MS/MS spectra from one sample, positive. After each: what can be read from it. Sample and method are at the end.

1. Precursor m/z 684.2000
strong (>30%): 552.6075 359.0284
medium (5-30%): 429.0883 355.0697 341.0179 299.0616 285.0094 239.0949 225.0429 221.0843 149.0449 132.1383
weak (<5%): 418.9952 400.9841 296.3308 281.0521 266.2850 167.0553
Reads as siloxane background ion. (p = 0.95). tR 4710 s.

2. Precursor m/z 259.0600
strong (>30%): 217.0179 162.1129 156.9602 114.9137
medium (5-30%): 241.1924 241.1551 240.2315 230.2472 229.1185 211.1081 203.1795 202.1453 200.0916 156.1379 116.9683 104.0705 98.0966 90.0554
Fragments with one fitting formula: 104.0705 C4H10NO2+, 98.0966 C6H12N+, 90.0554 C3H8NO2+. Formula: undetermined. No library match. tR 4724 s.

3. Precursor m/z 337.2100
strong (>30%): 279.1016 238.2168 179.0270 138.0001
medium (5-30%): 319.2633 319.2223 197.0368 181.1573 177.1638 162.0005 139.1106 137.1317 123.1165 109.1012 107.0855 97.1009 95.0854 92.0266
Fragments with one fitting formula: 137.1317 C10H17+, 123.1165 C9H15+, 109.1012 C8H13+, 107.0855 C8H11+, 97.1009 C7H13+, 95.0854 C7H11+. Formula: undetermined. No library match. tR 4727 s.

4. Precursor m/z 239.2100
strong (>30%): 239.2117 [precursor] 182.1538 [C11H20NO+ (C3H7N lost)]
medium (5-30%): 222.1851 [C14H24NO+ (NH3 lost)] 221.2012 [C14H25N2+ (H2O lost)] 197.0405 196.1695 [C12H22NO+ (C2H5N lost)] 164.1435 [C11H18N+ (C3H9NO lost)] 139.1117 [C9H15O+] 138.1276 [C9H16N+] 124.1120 [C8H14N+]
weak (<5%): 196.0394 178.1591 [C12H20N+ (C2H7NO lost)] 139.1229 [C8H15N2+] 127.1310 126.1277 [C8H16N+] 125.0960 [C8H13O+] 116.9679 98.0965 [C6H12N+]
C14H27N2O+; most likely C14H26N2O as [M+H]+. No structure assigned. (p = 0.71). tR 4734 s.

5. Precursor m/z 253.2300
strong (>30%): 253.2274 [precursor]
medium (5-30%): 236.2008 [C15H26NO+ (NH3 lost)] 235.2169 [C15H27N2+ (H2O lost)] 196.1694 [C12H22NO+ (C3H7N lost)] 178.1587 [C12H20N+ (C3H9NO lost)] 141.1467 140.1432 [C9H18N+] 138.1276 [C9H16N+] 98.0964 [C6H12N+]
weak (<5%): 210.1857 196.1894 181.1783 168.9839 156.1385 [C9H18NO+ (C6H11N lost)] 154.1420 153.1384 [C9H17N2+] 139.1115 [C9H15O+] 108.9266
C15H29N2O+; most likely C15H28N2O as [M+H]+. No structure assigned. (p = 0.74). tR 4735 s.

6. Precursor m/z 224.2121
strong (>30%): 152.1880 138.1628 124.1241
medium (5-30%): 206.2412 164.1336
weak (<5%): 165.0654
The ion is C13H26N3+. A better scan would help confirm this. Much of the strong signal is not assigned to this ion. tR 4736 s.

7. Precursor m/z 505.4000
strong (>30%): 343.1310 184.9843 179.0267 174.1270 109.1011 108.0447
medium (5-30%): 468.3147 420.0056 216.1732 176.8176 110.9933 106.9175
Fragments with one fitting formula: 174.1270 C12H16N+, 109.1011 C8H13+, 108.0447 C6H6NO+. Formula: undetermined. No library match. tR 4742 s.

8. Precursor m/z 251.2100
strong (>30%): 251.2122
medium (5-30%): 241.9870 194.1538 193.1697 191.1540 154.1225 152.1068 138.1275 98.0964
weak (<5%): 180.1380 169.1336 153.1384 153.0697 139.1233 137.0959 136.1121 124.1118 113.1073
Tentative formulas, best first: C15H27N2O+ 0.86. Top candidate: [M+H]+ of C15H26N2O. Under C15H27N2O+: fragment formulas: 194.1538 C12H20NO+, 193.1697 C12H21N2+, 191.1540 C12H19N2+, 180.1380 C11H18NO+, 169.1336 C9H17N2O+, 154.1225 C9H16NO+, 153.1384 C9H17N2+, 152.1068 C9H14NO+, 139.1233 C8H15N2+, 138.1275 C9H16N+, 137.0959 C9H13O+, 136.1121 C9H14N+, 124.1118 C8H14N+, 113.1073 C6H13N2+, 98.0964 C6H12N+. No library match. tR 4743 s.

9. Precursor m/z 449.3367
strong (>30%): 367.3303 [C22H43N2O2+ (C4H2O2 lost)] 290.0790 233.7935 177.8469 160.1209 149.0242 [C8H5O3+] 137.1332 [C10H17+] 123.1162 [C9H15+] 123.0801 [C8H11O+] 109.1010 [C8H13+] 106.9138 95.0854 [C7H11+]
Best ion formula, uncertain: C26H45N2O4+. A better scan would help confirm this. (p = 0.69). tR 4747 s.

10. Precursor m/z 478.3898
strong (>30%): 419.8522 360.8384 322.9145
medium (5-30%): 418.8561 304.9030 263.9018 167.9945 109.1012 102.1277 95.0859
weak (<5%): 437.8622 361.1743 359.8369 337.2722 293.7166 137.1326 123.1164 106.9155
Fragments with one fitting formula: 109.1012 C8H13+, 102.1277 C6H16N+, 95.0859 C7H11+. Formula: undetermined. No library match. tR 4750 s.

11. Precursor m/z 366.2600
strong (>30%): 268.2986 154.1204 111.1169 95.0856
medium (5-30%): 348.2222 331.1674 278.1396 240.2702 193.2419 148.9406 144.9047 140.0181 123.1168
Fragments with one fitting formula: 123.1168 C9H15+, 111.1169 C8H15+, 95.0856 C7H11+. Formula: undetermined. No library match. tR 4755 s.

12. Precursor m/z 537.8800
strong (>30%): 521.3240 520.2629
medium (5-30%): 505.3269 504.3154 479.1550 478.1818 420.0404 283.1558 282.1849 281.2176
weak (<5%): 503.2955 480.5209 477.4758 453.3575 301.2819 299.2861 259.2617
Reads as inorganic or metal-containing ion. A better scan would help confirm this. (p = 0.78). tR 4757 s.

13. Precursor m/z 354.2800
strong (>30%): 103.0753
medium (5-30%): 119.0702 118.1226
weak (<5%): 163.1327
Fragments with one fitting formula: 119.0702 C5H11O3+, 118.1226 C6H16NO+, 103.0753 C5H11O2+. Formula: undetermined. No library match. tR 4763 s.

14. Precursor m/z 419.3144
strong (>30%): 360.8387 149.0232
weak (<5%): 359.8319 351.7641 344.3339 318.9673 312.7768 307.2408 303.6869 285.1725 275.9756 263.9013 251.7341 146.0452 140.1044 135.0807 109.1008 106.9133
C26H43O4+; most likely C26H42O4 as [M+H]+. No structure assigned. Much of the strong signal is not assigned to this ion. tR 4767 s.

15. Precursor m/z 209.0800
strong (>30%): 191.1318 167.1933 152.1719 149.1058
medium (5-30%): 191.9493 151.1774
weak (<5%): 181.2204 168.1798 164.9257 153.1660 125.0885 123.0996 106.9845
Best ion formula, uncertain: C11H13O4+. A better scan would help confirm this. Much of the strong signal is not assigned to this ion. tR 4781 s.

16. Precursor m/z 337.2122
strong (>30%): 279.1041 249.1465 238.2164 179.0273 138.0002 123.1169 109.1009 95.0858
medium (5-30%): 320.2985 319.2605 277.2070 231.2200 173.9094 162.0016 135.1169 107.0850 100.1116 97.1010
Fragments with one fitting formula: 135.1169 C10H15+, 123.1169 C9H15+, 109.1009 C8H13+, 107.0850 C8H11+, 100.1116 C6H14N+, 97.1010 C7H13+, 95.0858 C7H11+. Formula: undetermined. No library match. tR 4788 s.

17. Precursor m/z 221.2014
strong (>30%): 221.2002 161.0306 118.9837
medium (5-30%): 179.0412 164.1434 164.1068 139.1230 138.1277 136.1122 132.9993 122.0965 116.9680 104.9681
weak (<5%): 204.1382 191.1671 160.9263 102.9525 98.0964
Best ion formula, uncertain: C14H25N2+. This ion alone may not settle the call. tR 4792 s.

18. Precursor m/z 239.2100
strong (>30%): 239.2115 [precursor] 182.1537 [C11H20NO+ (C3H7N lost)]
medium (5-30%): 222.1849 [C14H24NO+ (NH3 lost)] 221.2012 [C14H25N2+ (H2O lost)] 197.0404 196.1693 [C12H22NO+ (C2H5N lost)] 164.1432 [C11H18N+ (C3H9NO lost)] 139.1116 [C9H15O+] 138.1275 [C9H16N+] 124.1119 [C8H14N+]
weak (<5%): 196.0393 178.1587 [C12H20N+ (C2H7NO lost)] 139.1228 [C8H15N2+] 127.1309 126.1276 [C8H16N+] 125.0960 [C8H13O+] 116.9679 98.0964 [C6H12N+]
C14H27N2O+; most likely C14H26N2O as [M+H]+. No structure assigned. (p = 0.71). tR 4796 s.

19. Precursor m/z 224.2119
strong (>30%): 182.1539 167.1542 [C10H19N2+ (C3H7N lost)] 164.1434 [C11H18N+ (C2H8N2 lost)]
medium (5-30%): 207.1855 [C13H23N2+ (NH3 lost)] 182.1168 181.1696 [C11H21N2+ (C2H5N lost)] 164.1068 153.1384 [C9H17N2+ (C4H9N lost)] 152.1432 [C10H18N+ (C3H8N2 lost)] 141.1384 [C8H17N2+ (C5H9N lost)] 138.1275 [C9H16N+ (C4H10N2 lost)] 125.1073 [C7H13N2+ (C6H13N lost)] 124.1119 [C8H14N+] 112.1122 [C7H14N+] 110.0967 [C7H12N+] 100.1119 [C6H14N+] 98.0966 [C6H12N+]
weak (<5%): 165.1393 [C10H17N2+ (C3H9N lost)]
C13H26N3+; most likely C13H25N3 as [M+H]+. No structure assigned. (p = 0.87). tR 4797 s.
Structure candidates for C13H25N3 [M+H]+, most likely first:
  CC(C)C1N2CC3(C)CN1CC(C)(C2)C3N (0.11)
  not listed (0.89)

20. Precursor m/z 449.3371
strong (>30%): 273.1488 266.2725 263.0219 179.0257 173.1324 [C13H17+] 123.1165 [C9H15+] 119.0583 118.8818 109.1009 [C8H13+]
Best ion formula, uncertain: C26H45N2O4+. (p = 0.51). tR 4810 s.

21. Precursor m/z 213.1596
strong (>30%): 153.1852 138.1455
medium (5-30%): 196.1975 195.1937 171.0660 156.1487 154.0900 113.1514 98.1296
The ion is C11H21N2O2+. A better scan would help confirm this. Much of the strong signal is not assigned to this ion. tR 4816 s.

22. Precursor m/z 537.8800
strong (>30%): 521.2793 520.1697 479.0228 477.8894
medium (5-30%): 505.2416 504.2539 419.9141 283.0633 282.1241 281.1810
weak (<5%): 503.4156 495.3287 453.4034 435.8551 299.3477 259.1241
Reads as inorganic or metal-containing ion. A better scan would help confirm this. (p = 0.78). tR 4819 s.

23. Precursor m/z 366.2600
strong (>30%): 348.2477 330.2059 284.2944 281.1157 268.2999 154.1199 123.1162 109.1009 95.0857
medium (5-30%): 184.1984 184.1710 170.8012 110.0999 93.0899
Fragments with one fitting formula: 123.1162 C9H15+, 109.1009 C8H13+, 95.0857 C7H11+. Formula: undetermined. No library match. tR 4820 s.

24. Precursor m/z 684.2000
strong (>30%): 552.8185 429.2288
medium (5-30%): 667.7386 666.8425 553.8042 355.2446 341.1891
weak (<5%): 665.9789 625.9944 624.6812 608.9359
Reads as siloxane background ion. A better scan would help confirm this. (p = 0.93). tR 4822 s.

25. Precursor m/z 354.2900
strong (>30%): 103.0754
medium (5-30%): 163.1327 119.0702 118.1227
Fragments with one fitting formula: 119.0702 C5H11O3+, 118.1227 C6H16NO+, 103.0754 C5H11O2+. Formula: undetermined. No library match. tR 4827 s.

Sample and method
Organism or sample type: Homo sapiens
Acquired on: LTQ Orbitrap Velos
Sample: treatment: icMERS-CoV infection; material: primary human airway epithelial cells; time: 48 h; method: lipidomics LC-MS/MS positive mode, HSS T3 column, LTQ Orbitrap Velos
Title: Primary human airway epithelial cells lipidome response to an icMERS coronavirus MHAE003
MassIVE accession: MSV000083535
